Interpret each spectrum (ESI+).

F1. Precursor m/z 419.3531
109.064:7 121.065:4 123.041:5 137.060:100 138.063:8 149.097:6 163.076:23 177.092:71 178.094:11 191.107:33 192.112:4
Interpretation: [M+H]+ of C27H46O3; a weak lead is Cc1cc(O)cc2c1OC(C)(CCCC(C)CCCC(C)CCCC(C)CO)CC2 or something close to it. Likely class: Prenol lipids. Estimated probability 0.52. Elutes at 8.9 min.
Ranked candidates for C27H46O3 [M+H]+: 0.44 Cc1cc(O)cc2c1OC(C)(CCCC(C)CCCC(C)CCCC(C)CO)CC2 | 0.56 other
Peak assignments: 191.107 C12H15O2+ | 177.092 C11H13O2+ | 163.076 C10H11O2+ | 149.097 C10H13O+ | 137.060 C8H9O2+ | 121.065 C8H9O+ | 109.064 C7H9O+

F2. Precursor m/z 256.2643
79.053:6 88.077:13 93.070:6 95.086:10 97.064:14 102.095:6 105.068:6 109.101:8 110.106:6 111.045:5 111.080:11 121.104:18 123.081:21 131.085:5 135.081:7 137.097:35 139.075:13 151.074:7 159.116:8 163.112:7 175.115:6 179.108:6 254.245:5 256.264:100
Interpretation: The ion is C16H34NO+. Elutes at 8.2 min.

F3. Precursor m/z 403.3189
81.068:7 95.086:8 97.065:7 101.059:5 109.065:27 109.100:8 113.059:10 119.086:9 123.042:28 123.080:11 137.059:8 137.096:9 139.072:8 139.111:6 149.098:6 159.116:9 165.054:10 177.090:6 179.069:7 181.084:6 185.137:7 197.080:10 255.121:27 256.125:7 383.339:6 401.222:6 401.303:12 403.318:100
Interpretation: Ion formula probably C26H43O3+. This scan alone may not settle the call. Estimated probability 0.75. Elutes at 8.5 min.
Peak assignments: 403.318 C26H43O3+ precursor | 181.084 C10H13O3+ | 179.069 C10H11O3+ | 177.090 C11H13O2+ | 165.054 C9H9O3+ | 159.116 C12H15+ | 139.111 C9H15O+ | 137.096 C9H13O+ | 137.059 C8H9O2+ | 123.080 C8H11O+ | 123.042 C7H7O2+ | 119.086 C9H11+ | 113.059 C6H9O2+ | 109.100 C8H13+ | 109.065 C7H9O+ | 101.059 C5H9O2+ | 97.065 C6H9O+ | 95.086 C7H11+ | 81.068 C6H9+

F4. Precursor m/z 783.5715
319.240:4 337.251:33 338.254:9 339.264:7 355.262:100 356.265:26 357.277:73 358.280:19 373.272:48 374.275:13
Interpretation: Ion formula probably C48H79O8+. This scan alone may not settle the call. Estimated probability 0.64. Elutes at 6.5 min.
Ranked candidates for C48H78O8 [M+H]+: 0.23 CC(CCC(=O)O)C1CCC2C3C(O)CC4CC(OC(=O)CCC(C)C5CCC6C7C(O)CC8CC(O)CCC8(C)C7CC(O)C56C)CCC4(C)C3CCC12C | 0.06 CC(CCC(=O)OC1CCC2(C)C(C1)CC(O)C1C2CC(O)C2(C)C(C(C)CCC(=O)O)CCC12)C1CCC2C3CCC4CC(O)CCC4(C)C3CC(O)C12C | 0.04 CC(CCC(=O)OC1CCC2(C)C(C1)CC(O)C1C2CC(O)C2(C)C(C(C)CCC(=O)O)CCC12)C1CCC2C3C(O)CC4CC(O)CCC4(C)C3CCC12C | 0.67 other
Peak assignments: 373.272 C24H37O3+ | 357.277 C24H37O2+ | 355.262 C24H35O2+ | 339.264 C24H35O+ | 337.251 C24H33O+ | 319.240 C24H31+

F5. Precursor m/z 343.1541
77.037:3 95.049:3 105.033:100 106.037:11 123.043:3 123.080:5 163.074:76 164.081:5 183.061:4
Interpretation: [M+H]+ of C20H22O5; best candidate, uncertain: Di(propylene glycol) dibenzoate, CC(COCC(C)OC(=O)c1ccccc1)OC(=O)c1ccccc1. Estimated probability 0.58. Elutes at 7.2 min.
Ranked candidates for C20H22O5 [M+H]+: 0.58 Di(propylene glycol) dibenzoate, CC(COCC(C)OC(=O)c1ccccc1)OC(=O)c1ccccc1 | 0.11 2-(2-benzoyloxypropoxy)propyl benzoate, CC(COC(=O)c1ccccc1)OCC(C)OC(=O)c1ccccc1 | 0.10 3-(3-benzoyloxypropoxy)propyl benzoate, O=C(OCCCOCCCOC(=O)c1ccccc1)c1ccccc1 | 0.09 2-(1-benzoyloxypropan-2-yloxy)propyl benzoate, CC(COC(=O)c1ccccc1)OC(C)COC(=O)c1ccccc1 | 0.12 other
Peak assignments: 163.074 C10H11O2+ | 123.080 C8H11O+ | 105.033 C7H5O+

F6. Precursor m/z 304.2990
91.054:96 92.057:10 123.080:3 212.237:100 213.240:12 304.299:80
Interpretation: [M]+ of C21H38N; probably Benzododecinium, CCCCCCCCCCCC[N+](C)(C)Cc1ccccc1 or a near isomer. Estimated probability 0.85. Elutes at 6.9 min.
Ranked candidates for C21H38N [M]+: 0.85 Benzododecinium, CCCCCCCCCCCC[N+](C)(C)Cc1ccccc1 | 0.15 other
Peak assignments: 304.299 C21H38N+ precursor | 212.237 C14H30N+ | 91.054 C7H7+

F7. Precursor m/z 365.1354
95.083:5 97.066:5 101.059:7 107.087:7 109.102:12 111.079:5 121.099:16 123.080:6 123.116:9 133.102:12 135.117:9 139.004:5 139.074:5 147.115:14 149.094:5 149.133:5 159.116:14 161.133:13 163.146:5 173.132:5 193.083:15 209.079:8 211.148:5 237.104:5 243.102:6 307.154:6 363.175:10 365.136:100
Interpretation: Ion formula probably C20H22NaO5+. Estimated probability 0.54. Elutes at 7.1 min.
Peak assignments: 365.136 C20H22NaO5+ precursor | 243.102 C15H15O3+ | 211.148 C16H19+ | 193.083 C9H14NaO3+ | 173.132 C13H17+ | 161.133 C12H17+ | 149.133 C11H17+ | 149.094 C8H14NaO+ | 135.117 C10H15+ | 133.102 C10H13+ | 123.116 C9H15+ | 123.080 C8H11O+ | 109.102 C8H13+ | 107.087 C8H11+ | 101.059 C5H9O2+ | 97.066 C6H9O+

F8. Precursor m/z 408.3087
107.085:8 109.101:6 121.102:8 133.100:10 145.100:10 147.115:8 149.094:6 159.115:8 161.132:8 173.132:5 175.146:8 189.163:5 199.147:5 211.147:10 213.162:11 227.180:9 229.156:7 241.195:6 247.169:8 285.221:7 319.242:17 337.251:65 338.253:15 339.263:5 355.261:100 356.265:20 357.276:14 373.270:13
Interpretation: [M+NH4]+ of C24H38O4; a weak lead is 7alpha-hydroxy-3-oxo-5beta-cholan-24-oate, CC(CCC(=O)O)C1CCC2C3C(O)CC4CC(=O)CCC4(C)C3CCC12C or something close to it. Likely class: Steroids and steroid derivatives. Estimated probability 0.68. Elutes at 6.5 min.
Ranked candidates for C24H38O4 [M+NH4]+: 0.41 7alpha-hydroxy-3-oxo-5beta-cholan-24-oate, CC(CCC(=O)O)C1CCC2C3C(O)CC4CC(=O)CCC4(C)C3CCC12C | 0.24 12alpha-hydroxy-3-oxo-5beta-cholan-24-oate, CC(CCC(=O)O)C1CCC2C3CCC4CC(=O)CCC4(C)C3CC(O)C12C | 0.06 3beta-Hydroxy-11-oxo-5beta-cholan-24-oic Acid, CC(CCC(=O)O)C1CCC2C3CCC4CC(O)CCC4(C)C3C(=O)CC12C | 0.05 CC(CCC(=O)O)C1CCC2C3CC(=O)C4CC(O)CCC4(C)C3CCC12C | 0.24 other
Peak assignments: 373.270 C24H37O3+ | 355.261 C24H35O2+ | 337.251 C24H33O+ | 319.242 C24H31+ | 247.169 C16H23O2+ | 213.162 C16H21+ | 211.147 C16H19+ | 199.147 C15H19+ | 189.163 C14H21+ | 175.146 C13H19+ | 173.132 C13H17+ | 161.132 C12H17+ | 149.094 C10H13O+ | 145.100 C11H13+ | 133.100 C10H13+ | 121.102 C9H13+ | 109.101 C8H13+ | 107.085 C8H11+

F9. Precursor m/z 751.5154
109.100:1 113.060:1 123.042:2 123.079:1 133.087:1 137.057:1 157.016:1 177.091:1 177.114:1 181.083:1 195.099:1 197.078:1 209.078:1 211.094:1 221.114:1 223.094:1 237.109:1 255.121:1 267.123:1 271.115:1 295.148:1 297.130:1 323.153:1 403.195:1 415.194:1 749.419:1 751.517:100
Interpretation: Ion formula probably C37H76NaO13+. This ion alone may not settle the call. Estimated probability 0.62. Elutes at 7.7 min.
Peak assignments: 751.517 C37H76NaO13+ precursor | 267.123 C14H19O5+ | 177.114 C8H17O4+ | 177.091 C11H13O2+ | 133.087 C6H13O3+ | 113.060 C6H9O2+

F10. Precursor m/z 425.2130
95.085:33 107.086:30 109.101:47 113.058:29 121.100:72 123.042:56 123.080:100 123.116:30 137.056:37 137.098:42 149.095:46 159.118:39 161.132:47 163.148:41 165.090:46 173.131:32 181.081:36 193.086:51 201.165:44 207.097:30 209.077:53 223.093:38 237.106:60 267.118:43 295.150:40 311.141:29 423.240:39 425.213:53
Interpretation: Ion formula probably C20H34NaO8+. This scan alone may not settle the call. Estimated probability 0.72. Elutes at 7.4 min.
Peak assignments: 425.213 C20H34NaO8+ precursor | 295.150 C14H24NaO5+ | 267.118 C12H20NaO5+ | 223.093 C10H16NaO4+ | 209.077 C9H14NaO4+ | 207.097 C10H16NaO3+ | 201.165 C15H21+ | 163.148 C12H19+ | 161.132 C12H17+ | 159.118 C12H15+ | 137.056 C6H10NaO2+ | 109.101 C8H13+ | 107.086 C8H11+

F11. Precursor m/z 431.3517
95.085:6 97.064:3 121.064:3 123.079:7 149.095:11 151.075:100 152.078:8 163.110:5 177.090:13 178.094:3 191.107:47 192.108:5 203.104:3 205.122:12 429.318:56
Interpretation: Ion formula probably C28H47O3+. Estimated probability 0.82. Elutes at 7.6 min.
Ranked candidates for C28H46O3 [M+H]+: 0.13 Cc1c(O)cc2c(c1C)OC(C)(CCCC(C)CCCC(C)CCCC(C)C=O)CC2 (in silico) | 0.04 Cc1c(O)cc2c(c1C)OC(C)(CCCC(C)CCCC(C)CCC1OC1(C)C)CC2 (in silico) | 0.83 other
Peak assignments: 205.122 C13H17O2+ | 191.107 C12H15O2+ | 177.090 C11H13O2+ | 163.110 C11H15O+ | 151.075 C9H11O2+ | 149.095 C10H13O+ | 123.079 C8H11O+ | 95.085 C7H11+

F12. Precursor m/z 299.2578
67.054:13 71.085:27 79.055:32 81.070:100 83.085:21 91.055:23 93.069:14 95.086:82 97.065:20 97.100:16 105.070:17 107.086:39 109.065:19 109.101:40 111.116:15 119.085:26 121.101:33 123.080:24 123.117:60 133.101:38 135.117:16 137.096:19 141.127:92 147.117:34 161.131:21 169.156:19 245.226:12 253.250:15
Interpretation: [M+H]+ of C18H34O3; best candidate, uncertain: 10-Oxooctadecanoic acid, CCCCCCCCC(=O)CCCCCCCCC(=O)O. Likely class: Fatty Acyls. Estimated probability 0.64. Elutes at 7.8 min.
Ranked candidates for C18H34O3 [M+H]+: 0.64 10-Oxooctadecanoic acid, CCCCCCCCC(=O)CCCCCCCCC(=O)O | 0.36 other
Peak assignments: 253.250 C17H33O+ | 245.226 C18H29+ | 161.131 C12H17+ | 147.117 C11H15+ | 141.127 C9H17O+ | 137.096 C9H13O+ | 135.117 C10H15+ | 133.101 C10H13+ | 123.117 C9H15+ | 123.080 C8H11O+ | 121.101 C9H13+ | 119.085 C9H11+ | 111.116 C8H15+ | 109.101 C8H13+ | 109.065 C7H9O+ | 107.086 C8H11+ | 105.070 C8H9+ | 97.100 C7H13+ | 97.065 C6H9O+ | 95.086 C7H11+ | 93.069 C7H9+ | 91.055 C7H7+ | 83.085 C6H11+ | 81.070 C6H9+ | 79.055 C6H7+ | 71.085 C5H11+ | 67.054 C5H7+

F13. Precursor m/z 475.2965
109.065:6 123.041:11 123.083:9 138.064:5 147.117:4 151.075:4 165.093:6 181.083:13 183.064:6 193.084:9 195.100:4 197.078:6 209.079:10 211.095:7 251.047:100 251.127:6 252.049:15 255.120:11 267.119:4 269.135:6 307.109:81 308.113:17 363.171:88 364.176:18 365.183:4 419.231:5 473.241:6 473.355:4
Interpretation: Likely formula C28H43O4P ([M+H]+, ion C28H44O4P+). This scan alone may not settle the call. Estimated probability 0.82. Elutes at 8.4 min.
Ranked candidates for C28H43O4P [M+H]+: 0.36 bis(2,4-ditert-butylphenyl) hydrogen phosphate, CC(C)(C)c1ccc(OP(=O)(O)Oc2ccc(C(C)(C)C)cc2C(C)(C)C)c(C(C)(C)C)c1 | 0.05 bis(2,6-ditert-butylphenyl) hydrogen phosphate, CC(C)(C)c1cccc(C(C)(C)C)c1OP(=O)(O)Oc1c(C(C)(C)C)cccc1C(C)(C)C | 0.03 bis(4-tert-butylphenyl) 2-ethylhexyl phosphate, CCCCC(CC)COP(=O)(Oc1ccc(C(C)(C)C)cc1)Oc1ccc(C(C)(C)C)cc1 | 0.03 CC(C)(C)CC(C)(C)c1ccc(OP(=O)(O)Oc2ccc(C(C)(C)CC(C)(C)C)cc2)cc1 | 0.53 other
Peak assignments: 419.231 C24H36O4P+ | 363.171 C20H28O4P+ | 307.109 C16H20O4P+ | 147.117 C11H15+ | 109.065 C7H9O+

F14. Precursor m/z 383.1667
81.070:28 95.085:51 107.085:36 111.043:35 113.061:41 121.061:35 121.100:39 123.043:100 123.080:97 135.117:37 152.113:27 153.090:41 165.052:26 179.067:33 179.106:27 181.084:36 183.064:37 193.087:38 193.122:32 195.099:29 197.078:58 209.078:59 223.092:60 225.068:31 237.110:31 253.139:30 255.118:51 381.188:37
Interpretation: Ion formula probably C19H27O8+. This scan alone may not settle the call. Estimated probability 0.78. Elutes at 7.3 min.
Peak assignments: 237.110 C13H17O4+ | 209.078 C11H13O4+ | 193.122 C12H17O2+ | 193.087 C11H13O3+ | 183.064 C9H11O4+ | 181.084 C10H13O3+ | 179.106 C11H15O2+ | 153.090 C9H13O2+ | 135.117 C10H15+ | 123.080 C8H11O+ | 123.043 C7H7O2+ | 121.100 C9H13+ | 113.061 C6H9O2+ | 111.043 C6H7O2+ | 107.085 C8H11+ | 95.085 C7H11+ | 81.070 C6H9+

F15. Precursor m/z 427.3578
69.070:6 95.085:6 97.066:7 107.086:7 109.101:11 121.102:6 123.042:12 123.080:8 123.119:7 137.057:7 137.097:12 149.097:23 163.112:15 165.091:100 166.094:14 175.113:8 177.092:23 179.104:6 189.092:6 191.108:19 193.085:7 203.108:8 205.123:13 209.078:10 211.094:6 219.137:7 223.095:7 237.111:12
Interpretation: The ion is C29H47O2+. This scan alone may not settle the call. Estimated probability 0.92. Elutes at 8.7 min.
Peak assignments: 219.137 C14H19O2+ | 205.123 C13H17O2+ | 203.108 C13H15O2+ | 191.108 C12H15O2+ | 189.092 C12H13O2+ | 179.104 C11H15O2+ | 177.092 C11H13O2+ | 175.113 C12H15O+ | 165.091 C10H13O2+ | 163.112 C11H15O+ | 149.097 C10H13O+ | 137.097 C9H13O+ | 123.119 C9H15+ | 123.080 C8H11O+ | 121.102 C9H13+ | 109.101 C8H13+ | 107.086 C8H11+ | 97.066 C6H9O+ | 95.085 C7H11+ | 69.070 C5H9+

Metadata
Organism: Homo sapiens
Mass spectrometer: maXis
Method: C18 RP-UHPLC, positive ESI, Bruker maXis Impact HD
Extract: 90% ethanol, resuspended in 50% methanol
Material: feces (swab extract)
Project: feeding study
MassIVE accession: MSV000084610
